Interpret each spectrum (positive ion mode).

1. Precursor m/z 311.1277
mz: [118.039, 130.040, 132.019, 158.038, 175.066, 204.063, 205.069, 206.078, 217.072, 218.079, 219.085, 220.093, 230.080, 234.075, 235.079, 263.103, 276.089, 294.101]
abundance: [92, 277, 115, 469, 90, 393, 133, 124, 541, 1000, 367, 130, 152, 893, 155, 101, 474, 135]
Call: Precursor loses NH3 to 294.101. By mass alone: 130.040 C7H4N3+. No formula scored well. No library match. tR 166 s.

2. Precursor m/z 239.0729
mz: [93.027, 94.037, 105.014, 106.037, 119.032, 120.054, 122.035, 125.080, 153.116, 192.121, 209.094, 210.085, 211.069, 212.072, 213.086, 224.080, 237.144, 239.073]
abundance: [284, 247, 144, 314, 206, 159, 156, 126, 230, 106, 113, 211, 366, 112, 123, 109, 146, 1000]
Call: No formula scored well. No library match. tR 168 s.

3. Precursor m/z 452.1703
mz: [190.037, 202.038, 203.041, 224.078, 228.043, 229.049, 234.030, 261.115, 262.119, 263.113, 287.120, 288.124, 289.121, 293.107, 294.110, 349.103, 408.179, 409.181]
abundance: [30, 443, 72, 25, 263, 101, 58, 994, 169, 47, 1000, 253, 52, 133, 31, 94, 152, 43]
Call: Precursor loses CO2 to 408.179. Ranked ion formulas (unconfirmed): C17H30N3O9S+ (score 0.17, explains 89%). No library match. tR 183 s.

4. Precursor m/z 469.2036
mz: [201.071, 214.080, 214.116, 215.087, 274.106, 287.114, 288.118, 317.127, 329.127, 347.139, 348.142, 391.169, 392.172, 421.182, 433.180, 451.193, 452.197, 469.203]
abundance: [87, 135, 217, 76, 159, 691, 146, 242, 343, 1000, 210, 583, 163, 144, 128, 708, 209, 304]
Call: Precursor loses H2O to 451.193, 2 H2O to 433.180. No formula scored well. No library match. tR 196 s.

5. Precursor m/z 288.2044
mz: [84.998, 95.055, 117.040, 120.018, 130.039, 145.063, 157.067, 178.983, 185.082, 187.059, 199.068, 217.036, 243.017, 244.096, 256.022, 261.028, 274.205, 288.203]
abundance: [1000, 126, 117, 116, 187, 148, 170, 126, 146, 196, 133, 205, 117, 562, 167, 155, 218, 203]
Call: No formula scored well. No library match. tR 212 s.

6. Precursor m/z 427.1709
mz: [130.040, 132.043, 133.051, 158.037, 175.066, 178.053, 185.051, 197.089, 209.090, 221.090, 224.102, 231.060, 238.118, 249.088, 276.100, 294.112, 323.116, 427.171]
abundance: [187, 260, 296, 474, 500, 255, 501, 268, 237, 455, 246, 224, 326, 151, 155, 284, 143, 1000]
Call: By mass alone: 130.040 C7H4N3+. No formula scored well. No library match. tR 220 s.

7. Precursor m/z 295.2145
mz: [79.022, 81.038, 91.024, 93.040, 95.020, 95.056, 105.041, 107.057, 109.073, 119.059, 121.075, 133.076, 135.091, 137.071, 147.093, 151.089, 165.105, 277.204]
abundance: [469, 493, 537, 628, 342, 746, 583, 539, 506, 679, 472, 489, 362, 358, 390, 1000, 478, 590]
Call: Precursor loses H2O to 277.204. By mass alone: 137.071 C7H9N2O+, 135.091 C8H11N2+, 133.076 C8H9N2+. No formula scored well. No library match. tR 230 s.

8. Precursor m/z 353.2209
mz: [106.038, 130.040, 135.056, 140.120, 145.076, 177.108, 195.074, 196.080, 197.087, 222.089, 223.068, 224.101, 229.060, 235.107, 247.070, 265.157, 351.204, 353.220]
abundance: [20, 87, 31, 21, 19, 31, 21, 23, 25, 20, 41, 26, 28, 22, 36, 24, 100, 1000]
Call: Tentative composition C20H30N2NaO2+. This scan alone may not settle the call. tR 230 s.

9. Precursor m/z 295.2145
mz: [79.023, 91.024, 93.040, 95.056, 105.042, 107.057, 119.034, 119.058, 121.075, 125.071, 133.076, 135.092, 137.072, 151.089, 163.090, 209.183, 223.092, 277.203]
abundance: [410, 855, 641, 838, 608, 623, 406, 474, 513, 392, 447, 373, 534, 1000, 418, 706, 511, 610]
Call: Precursor loses H2O to 277.203. By mass alone: 133.076 C8H9N2+, 121.075 C7H9N2+. No formula scored well. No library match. tR 231 s.

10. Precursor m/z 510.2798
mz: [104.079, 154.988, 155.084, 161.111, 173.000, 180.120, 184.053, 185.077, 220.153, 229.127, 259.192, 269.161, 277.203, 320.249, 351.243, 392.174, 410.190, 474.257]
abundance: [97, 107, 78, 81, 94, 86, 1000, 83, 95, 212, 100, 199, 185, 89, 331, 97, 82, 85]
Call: No formula scored well. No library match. tR 232 s.

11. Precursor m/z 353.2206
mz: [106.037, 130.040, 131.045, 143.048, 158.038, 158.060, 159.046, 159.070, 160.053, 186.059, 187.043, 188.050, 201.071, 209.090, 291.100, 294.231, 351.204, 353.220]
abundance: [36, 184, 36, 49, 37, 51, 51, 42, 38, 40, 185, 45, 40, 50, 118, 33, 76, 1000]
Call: Tentative composition C20H30N2NaO2+. This scan alone may not settle the call. tR 239 s.

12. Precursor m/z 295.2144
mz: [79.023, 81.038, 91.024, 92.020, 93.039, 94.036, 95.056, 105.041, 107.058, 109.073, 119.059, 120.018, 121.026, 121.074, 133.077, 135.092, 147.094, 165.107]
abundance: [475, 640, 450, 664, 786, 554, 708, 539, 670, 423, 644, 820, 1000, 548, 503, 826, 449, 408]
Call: By mass alone: 135.092 C8H11N2+. No formula scored well. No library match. tR 239 s.

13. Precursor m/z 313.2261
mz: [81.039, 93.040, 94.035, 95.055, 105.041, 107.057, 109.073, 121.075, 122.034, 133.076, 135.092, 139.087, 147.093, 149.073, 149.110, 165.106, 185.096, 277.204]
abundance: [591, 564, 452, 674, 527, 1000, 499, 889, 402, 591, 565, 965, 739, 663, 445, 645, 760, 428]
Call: Precursor loses 2 H2O to 277.204. By mass alone: 139.087 C7H11N2O+, 135.092 C8H11N2+, 133.076 C8H9N2+, 121.075 C7H9N2+. No formula scored well. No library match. tR 239 s.

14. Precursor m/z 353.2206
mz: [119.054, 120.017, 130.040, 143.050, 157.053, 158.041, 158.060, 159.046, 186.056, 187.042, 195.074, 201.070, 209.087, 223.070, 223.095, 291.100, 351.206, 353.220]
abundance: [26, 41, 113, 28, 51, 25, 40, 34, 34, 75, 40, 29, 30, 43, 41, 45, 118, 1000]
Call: Tentative composition C20H30N2NaO2+. This scan alone may not settle the call. tR 240 s.

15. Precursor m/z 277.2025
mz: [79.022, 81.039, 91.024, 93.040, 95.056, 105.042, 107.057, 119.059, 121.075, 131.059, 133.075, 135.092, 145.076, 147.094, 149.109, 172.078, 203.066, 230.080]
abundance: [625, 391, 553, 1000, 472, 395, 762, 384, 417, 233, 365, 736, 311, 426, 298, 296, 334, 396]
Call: By mass alone: 145.076 C9H9N2+, 135.092 C8H11N2+, 133.075 C8H9N2+. No formula scored well. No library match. tR 242 s.

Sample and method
Organism: Agaricus semotus
MS platform: impact HD
This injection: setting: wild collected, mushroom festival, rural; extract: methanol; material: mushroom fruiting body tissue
Project: Mount Pisgah Mushrooms 2019 Samples
Tags: Mushrooms, Mount Pisgah
